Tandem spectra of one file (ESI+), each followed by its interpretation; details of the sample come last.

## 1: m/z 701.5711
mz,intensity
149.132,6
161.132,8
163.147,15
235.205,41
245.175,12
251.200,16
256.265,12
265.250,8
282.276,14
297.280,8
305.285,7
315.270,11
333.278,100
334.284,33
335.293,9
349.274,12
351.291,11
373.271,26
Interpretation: Ion formula probably C44H77O6+. (p = 0.78). RT 244 s.
Peaks:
- 235.205 = C16H27O+
- 245.175 = C13H25O4+
- 251.200 = C16H27O2+
- 305.285 = C21H37O+
- 335.293 = C22H39O2+
- 349.274 = C22H37O3+
- 373.271 = C24H37O3+

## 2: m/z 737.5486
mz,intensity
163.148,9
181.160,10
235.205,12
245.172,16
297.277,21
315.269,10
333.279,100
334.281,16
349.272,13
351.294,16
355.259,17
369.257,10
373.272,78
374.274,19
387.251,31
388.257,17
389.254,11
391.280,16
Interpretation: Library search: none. No confident formula. RT 251 s.

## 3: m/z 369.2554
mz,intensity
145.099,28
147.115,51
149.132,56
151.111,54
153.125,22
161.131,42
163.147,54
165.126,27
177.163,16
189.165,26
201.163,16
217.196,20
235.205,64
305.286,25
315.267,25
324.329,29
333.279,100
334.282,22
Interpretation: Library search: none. No confident formula. RT 251 s.

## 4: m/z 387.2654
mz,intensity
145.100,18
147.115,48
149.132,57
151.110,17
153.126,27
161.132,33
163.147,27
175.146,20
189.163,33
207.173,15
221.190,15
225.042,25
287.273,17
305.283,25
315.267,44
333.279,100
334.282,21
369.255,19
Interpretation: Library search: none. No confident formula. Neutral losses: H2O to 369.255. RT 263 s.

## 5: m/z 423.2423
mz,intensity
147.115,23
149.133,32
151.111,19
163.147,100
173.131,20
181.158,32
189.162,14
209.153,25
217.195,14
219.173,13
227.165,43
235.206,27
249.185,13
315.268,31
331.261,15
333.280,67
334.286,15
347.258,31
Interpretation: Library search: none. No confident formula. RT 263 s.

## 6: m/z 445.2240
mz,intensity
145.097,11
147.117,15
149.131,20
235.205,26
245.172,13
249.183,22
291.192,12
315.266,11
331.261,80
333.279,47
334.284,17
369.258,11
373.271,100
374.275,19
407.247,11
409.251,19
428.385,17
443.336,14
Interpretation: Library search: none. No confident formula. RT 265 s.

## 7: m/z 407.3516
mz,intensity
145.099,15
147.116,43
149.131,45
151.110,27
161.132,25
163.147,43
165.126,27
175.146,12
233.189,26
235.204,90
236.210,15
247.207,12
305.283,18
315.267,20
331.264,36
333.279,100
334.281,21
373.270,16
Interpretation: Likely formula C26H46O3 ([M+H]+, ion C26H47O3+). (p = 0.83). RT 265 s.
Peaks:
- 233.189 = C16H25O+
- 235.204 = C16H27O+
- 305.283 = C21H37O+

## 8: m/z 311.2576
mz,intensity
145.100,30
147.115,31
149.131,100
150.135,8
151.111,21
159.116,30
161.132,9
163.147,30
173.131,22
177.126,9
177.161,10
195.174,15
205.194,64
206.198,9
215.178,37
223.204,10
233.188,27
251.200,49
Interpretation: Likely formula C19H34O3 ([M+H]+, ion C19H35O3+). RT 265 s.

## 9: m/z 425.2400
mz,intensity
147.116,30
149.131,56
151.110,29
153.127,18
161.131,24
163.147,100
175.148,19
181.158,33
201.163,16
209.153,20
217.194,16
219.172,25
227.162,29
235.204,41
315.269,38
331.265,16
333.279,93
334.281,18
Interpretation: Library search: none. No confident formula. RT 268 s.

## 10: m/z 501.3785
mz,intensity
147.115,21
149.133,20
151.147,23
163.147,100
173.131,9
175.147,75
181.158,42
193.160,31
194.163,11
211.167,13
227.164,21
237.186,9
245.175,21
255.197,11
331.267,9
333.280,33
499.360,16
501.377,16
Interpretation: Ion formula probably C28H53O7+. RT 272 s.

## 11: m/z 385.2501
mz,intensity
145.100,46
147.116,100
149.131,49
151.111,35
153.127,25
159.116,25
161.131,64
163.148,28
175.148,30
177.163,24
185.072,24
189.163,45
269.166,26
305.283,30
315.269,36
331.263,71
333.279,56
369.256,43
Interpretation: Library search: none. No confident formula. Neutral losses: HPO3 to 305.283. RT 277 s.

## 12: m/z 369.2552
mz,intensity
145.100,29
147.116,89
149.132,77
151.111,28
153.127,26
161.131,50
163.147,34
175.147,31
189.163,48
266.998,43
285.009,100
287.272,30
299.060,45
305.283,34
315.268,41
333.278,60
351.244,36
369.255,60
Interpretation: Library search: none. No confident formula. Neutral losses: H2O to 351.244. RT 285 s.

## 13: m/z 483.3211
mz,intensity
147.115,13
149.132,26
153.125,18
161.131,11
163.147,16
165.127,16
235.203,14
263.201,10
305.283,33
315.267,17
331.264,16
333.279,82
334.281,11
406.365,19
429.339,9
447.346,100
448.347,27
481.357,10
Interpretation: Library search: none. No confident formula. Low-mass fragments fit 165.127 C11H17O+. RT 287 s.

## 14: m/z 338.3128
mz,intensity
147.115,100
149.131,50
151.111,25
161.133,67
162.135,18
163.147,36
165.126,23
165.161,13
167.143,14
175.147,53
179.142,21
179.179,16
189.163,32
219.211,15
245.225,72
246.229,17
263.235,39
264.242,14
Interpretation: Ion formula probably C22H41O2+. What was isolated is the M+1 isotope of that ion. RT 287 s.

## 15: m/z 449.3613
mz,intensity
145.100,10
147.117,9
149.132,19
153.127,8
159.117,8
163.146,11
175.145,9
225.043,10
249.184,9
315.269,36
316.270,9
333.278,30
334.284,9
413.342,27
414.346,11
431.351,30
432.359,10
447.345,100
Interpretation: Ion formula C28H49O4+; adduct and structure open. (p = 0.98). RT 293 s.
Peaks:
- 159.117 = C12H15+
- 249.184 = C16H25O2+
- 315.269 = C22H35O+
- 413.342 = C28H45O2+ (loss of 2 H2O)
- 431.351 = C28H47O3+ (loss of H2O)

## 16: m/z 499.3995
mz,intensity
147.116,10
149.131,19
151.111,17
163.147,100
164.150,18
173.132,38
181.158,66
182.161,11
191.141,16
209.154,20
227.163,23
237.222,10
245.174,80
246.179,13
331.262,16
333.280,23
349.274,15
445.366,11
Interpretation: Likely formula C29H54O6 ([M+H]+, ion C29H55O6+). (p = 0.72). RT 297 s.
Peaks:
- 173.132 = C13H17+
- 181.158 = C12H21O+
- 209.154 = C13H21O2+
- 237.222 = C16H29O+
- 245.174 = C13H25O4+
- 445.366 = C29H49O3+ (loss of 3 H2O)

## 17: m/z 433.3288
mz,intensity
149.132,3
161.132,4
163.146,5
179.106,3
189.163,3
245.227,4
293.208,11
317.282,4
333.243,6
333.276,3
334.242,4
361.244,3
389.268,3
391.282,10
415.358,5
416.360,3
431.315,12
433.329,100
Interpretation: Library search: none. No confident formula. Neutral losses: C3H6 to 391.282. RT 298 s.

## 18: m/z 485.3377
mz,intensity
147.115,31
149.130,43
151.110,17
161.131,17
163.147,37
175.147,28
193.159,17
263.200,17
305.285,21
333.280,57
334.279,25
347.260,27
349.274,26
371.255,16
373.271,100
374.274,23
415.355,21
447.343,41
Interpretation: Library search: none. No confident formula. RT 299 s.

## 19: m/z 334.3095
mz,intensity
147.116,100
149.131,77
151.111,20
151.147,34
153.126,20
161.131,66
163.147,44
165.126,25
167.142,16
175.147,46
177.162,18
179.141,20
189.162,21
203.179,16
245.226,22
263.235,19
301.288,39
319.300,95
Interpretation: Ion formula probably C22H40NO+. This scan alone may not settle the call. (p = 0.75). RT 301 s.
Peaks:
- 167.142 = C11H19O+
- 203.179 = C15H23+
- 245.226 = C18H29+ (loss of C4H11NO)

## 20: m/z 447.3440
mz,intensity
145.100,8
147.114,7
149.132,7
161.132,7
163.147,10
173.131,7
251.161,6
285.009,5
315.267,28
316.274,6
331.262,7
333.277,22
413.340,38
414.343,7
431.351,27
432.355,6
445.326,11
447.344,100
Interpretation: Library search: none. No confident formula. RT 302 s.

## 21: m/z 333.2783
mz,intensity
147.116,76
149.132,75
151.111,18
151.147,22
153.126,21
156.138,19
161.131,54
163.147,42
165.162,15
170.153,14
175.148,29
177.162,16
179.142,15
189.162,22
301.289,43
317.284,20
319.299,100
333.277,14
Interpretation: Ion formula probably C22H37O2+. (p = 0.77). RT 304 s.
Peaks:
- 179.142 = C12H19O+

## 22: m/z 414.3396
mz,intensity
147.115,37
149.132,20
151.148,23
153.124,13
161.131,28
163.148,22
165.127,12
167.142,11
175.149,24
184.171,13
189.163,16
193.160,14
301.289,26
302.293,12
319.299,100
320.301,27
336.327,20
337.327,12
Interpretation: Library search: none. No confident formula. Low-mass fragments fit 151.148 C11H19+. RT 304 s.

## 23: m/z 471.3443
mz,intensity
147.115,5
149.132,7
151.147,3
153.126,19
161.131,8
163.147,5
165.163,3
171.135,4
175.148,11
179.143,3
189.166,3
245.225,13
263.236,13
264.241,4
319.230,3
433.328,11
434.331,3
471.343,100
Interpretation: Ion formula probably C28H48NaO4+. (p = 0.57). RT 304 s.
Peaks:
- 151.147 = C11H19+
- 165.163 = C12H21+
- 179.143 = C12H19O+
- 245.225 = C18H29+
- 263.236 = C18H31O+
- 471.343 = precursor

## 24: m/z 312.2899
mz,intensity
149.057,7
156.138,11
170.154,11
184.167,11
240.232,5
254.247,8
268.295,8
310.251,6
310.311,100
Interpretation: Likely formula C19H37NO2 ([M+H]+, ion C19H38NO2+). Much of the strong signal is not assigned to this ion. RT 309 s.

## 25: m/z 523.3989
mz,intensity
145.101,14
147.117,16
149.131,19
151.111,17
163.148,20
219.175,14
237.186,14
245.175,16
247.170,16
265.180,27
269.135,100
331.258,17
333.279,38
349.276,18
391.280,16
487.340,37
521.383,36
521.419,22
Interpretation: Ion formula probably C31H55O6+. Another ion of the same compound would help confirm this. RT 310 s.

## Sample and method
Instrument: maXis
Method: LC-MS/MS, maXis Q-ToF, positive mode
Run type: standard
Material: synthetic acyl ester mixture with fatty acid C22:2
Study: Synthetic mixtures of acyl esters
Tags: acyl esters, lipid
Repository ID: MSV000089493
